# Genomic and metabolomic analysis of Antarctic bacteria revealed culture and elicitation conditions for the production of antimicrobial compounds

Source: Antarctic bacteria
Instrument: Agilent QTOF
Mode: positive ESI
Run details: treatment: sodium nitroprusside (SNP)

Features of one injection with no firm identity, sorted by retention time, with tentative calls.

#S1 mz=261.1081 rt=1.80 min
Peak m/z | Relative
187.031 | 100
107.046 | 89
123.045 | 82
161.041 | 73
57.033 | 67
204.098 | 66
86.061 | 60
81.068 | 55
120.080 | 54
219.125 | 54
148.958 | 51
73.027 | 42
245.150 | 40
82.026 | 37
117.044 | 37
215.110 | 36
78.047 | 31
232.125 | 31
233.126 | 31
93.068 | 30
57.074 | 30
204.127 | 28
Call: By mass alone: 86.061 C4H8NO+, 73.027 C3H5O2+, 57.033 C3H5O+. Formula: undetermined. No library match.

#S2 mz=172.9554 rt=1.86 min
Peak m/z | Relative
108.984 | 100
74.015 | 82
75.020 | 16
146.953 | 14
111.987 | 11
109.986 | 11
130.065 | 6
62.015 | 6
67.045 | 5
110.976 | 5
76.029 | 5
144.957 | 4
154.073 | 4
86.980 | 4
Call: Ion formula probably C7H3Cl2O+. Possibly formed in the source.

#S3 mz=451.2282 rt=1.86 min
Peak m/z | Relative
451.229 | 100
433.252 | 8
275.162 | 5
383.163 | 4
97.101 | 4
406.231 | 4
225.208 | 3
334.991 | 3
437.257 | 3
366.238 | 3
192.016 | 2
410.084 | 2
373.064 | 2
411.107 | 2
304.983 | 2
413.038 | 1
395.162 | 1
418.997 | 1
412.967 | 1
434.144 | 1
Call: Neutral losses: C5H8 to 383.163. The ion is C22H36NaO8+. This ion alone may not settle the call.

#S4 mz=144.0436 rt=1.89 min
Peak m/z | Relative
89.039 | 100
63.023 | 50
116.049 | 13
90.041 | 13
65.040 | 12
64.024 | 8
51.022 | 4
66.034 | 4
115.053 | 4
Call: Neutral losses: CO to 116.049. Ion formula probably C9H6NO+.

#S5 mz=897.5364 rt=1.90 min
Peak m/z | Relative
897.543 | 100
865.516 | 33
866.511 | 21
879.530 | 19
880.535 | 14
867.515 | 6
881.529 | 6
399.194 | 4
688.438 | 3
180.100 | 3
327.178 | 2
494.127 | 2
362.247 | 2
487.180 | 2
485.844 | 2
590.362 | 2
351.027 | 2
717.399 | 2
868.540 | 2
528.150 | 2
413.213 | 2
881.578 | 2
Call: Neutral losses: H2O to 879.530, CH4O to 865.516. Formula: undetermined. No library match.

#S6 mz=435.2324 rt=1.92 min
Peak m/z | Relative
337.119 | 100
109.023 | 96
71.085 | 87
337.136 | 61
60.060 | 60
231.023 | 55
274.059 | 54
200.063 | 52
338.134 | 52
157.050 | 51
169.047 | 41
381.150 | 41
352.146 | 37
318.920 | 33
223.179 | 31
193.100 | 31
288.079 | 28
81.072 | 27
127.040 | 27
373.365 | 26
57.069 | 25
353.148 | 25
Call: By mass alone: 71.085 C5H11+, 57.069 C4H9+. Formula: undetermined. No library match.

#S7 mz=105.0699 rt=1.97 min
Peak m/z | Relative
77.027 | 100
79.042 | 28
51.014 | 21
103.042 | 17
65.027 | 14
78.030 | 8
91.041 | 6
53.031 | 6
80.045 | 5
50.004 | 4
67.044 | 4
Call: Ion formula probably C8H9+. This scan alone may not settle the call. Some main peaks are unassigned, so the spectrum may be mixed.

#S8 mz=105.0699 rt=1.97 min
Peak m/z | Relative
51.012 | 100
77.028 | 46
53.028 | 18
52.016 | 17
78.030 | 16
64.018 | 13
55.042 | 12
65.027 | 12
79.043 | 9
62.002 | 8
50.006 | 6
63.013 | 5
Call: Ion formula probably C8H9+. Some main peaks are unassigned, so the spectrum may be mixed.

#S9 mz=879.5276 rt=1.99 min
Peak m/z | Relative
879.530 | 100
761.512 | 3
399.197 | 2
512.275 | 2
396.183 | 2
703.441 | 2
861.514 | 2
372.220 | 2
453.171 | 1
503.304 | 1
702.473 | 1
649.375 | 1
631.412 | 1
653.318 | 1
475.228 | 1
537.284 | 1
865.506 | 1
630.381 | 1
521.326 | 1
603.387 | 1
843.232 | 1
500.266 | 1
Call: Neutral losses: H2O to 861.514. Formula: undetermined. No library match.

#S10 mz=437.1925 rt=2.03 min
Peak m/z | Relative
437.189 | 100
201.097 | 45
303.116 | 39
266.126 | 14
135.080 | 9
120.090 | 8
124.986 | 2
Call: Ion formula probably C24H30NaO6+. This ion alone may not settle the call.

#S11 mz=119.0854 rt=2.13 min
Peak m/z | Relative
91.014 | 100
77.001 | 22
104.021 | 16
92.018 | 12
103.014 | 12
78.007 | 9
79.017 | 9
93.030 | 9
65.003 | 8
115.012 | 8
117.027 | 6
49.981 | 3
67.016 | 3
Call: The ion is C9H11+. This scan alone may not settle the call. Some main peaks are unassigned, so the spectrum may be mixed.

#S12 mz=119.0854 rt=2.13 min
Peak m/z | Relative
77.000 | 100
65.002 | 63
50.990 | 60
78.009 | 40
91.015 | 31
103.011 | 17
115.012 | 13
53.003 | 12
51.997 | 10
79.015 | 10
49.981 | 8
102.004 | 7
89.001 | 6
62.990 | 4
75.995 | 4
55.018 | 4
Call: The ion is C9H11+. This scan alone may not settle the call. Some main peaks are unassigned, so the spectrum may be mixed.

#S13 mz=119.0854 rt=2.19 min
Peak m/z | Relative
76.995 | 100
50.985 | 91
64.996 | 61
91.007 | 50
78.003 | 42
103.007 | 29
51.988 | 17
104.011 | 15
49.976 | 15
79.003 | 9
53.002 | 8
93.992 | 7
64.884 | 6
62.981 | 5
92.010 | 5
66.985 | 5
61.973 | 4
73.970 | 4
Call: The ion is C9H11+. This scan alone may not settle the call. Some main peaks are unassigned, so the spectrum may be mixed.

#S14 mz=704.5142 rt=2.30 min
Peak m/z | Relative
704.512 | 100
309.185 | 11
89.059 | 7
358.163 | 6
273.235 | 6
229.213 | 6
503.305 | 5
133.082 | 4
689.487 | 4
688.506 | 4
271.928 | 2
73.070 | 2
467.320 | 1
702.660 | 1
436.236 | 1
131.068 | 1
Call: Ion formula probably C38H75NO8P+. This scan alone may not settle the call.

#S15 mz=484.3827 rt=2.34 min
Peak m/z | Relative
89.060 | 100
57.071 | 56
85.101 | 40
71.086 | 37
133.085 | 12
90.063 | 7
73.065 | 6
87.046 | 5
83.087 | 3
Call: Tentatively CCCCCCCCCCOCCOCCOCCOCCOCCOCCOCCO or a related isomer (C24H50O8, [M+NH4]+). Class: Organooxygen compounds.
Possible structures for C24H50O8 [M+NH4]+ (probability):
  0.68 CCCCCCCCCCOCCOCCOCCOCCOCCOCCOCCO
  0.32 none of these

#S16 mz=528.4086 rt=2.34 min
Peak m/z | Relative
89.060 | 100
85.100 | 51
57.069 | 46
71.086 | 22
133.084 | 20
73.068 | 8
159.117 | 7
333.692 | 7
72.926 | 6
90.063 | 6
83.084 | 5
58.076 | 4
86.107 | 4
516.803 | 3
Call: Tentatively CCCCCCCCCCOCCOCCOCCOCCOCCOCCOCCOCCO or a related isomer (C26H54O9, [M+NH4]+). Class: Organooxygen compounds.
Possible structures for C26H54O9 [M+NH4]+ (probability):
  0.69 CCCCCCCCCCOCCOCCOCCOCCOCCOCCOCCOCCO
  0.31 none of these

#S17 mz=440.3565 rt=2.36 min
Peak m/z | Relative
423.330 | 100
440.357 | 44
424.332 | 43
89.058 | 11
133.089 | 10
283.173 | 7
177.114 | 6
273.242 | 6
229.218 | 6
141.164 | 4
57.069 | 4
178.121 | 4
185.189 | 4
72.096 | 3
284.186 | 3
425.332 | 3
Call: Neutral losses: NH3 to 423.330. Tentatively CCCCCCCCCCOCCOCCOCCOCCOCCOCCO or a related isomer (C22H46O7, [M+NH4]+). Class: Organooxygen compounds.
Possible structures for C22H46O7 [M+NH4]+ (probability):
  0.60 CCCCCCCCCCOCCOCCOCCOCCOCCOCCO
  0.05 CC(C)CCCCCCCOCCOCCOCCOCCOCCOCCO
  0.03 CCCCCC(CCC)COCCOCCOCCOCCOCCOCCO
  0.32 none of these

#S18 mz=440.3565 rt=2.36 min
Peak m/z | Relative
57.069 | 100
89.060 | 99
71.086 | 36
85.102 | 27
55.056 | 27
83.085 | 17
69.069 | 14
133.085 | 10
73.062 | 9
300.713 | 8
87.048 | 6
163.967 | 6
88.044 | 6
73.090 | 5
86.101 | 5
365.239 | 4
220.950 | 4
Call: Tentatively CCCCCCCCCCOCCOCCOCCOCCOCCOCCO or a related isomer (C22H46O7, [M+NH4]+). Class: Organooxygen compounds.
Possible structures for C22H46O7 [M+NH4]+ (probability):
  0.52 CCCCCCCCCCOCCOCCOCCOCCOCCOCCO
  0.05 CC(C)CCCCCCCOCCOCCOCCOCCOCCOCCO
  0.43 none of these

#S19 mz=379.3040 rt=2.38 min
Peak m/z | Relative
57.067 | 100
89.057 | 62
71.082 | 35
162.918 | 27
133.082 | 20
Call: The ion is C20H43O6+. This scan alone may not settle the call. Some main peaks are unassigned, so the spectrum may be mixed.

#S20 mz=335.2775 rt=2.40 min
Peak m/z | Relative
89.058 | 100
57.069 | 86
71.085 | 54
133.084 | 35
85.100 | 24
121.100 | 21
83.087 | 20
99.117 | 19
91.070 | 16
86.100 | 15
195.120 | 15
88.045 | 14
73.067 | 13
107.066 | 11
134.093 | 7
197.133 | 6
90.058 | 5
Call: Tentatively 2-[2-[2-(2-decoxyethoxy)ethoxy]ethoxy]ethanol, CCCCCCCCCCOCCOCCOCCOCCO or a related isomer (C18H38O5, [M+H]+). Class: Organooxygen compounds.
Possible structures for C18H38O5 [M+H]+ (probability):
  0.67 2-[2-[2-(2-decoxyethoxy)ethoxy]ethoxy]ethanol, CCCCCCCCCCOCCOCCOCCOCCO
  0.33 none of these

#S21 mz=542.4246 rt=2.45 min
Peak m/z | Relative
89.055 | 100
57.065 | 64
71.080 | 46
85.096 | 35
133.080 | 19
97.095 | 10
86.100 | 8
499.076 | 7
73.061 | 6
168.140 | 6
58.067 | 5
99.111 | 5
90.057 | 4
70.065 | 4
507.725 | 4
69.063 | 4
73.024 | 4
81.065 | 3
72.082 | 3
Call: The ion is C27H60NO9+. This scan alone may not settle the call. Some main peaks are unassigned, so the spectrum may be mixed.

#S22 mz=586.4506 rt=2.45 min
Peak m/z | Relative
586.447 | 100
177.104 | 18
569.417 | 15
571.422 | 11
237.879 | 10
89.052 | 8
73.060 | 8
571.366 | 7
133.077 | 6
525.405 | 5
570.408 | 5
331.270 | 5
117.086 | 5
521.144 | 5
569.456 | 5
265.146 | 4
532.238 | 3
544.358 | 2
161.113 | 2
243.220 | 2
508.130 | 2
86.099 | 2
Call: The ion is C29H64NO10+. This scan alone may not settle the call.
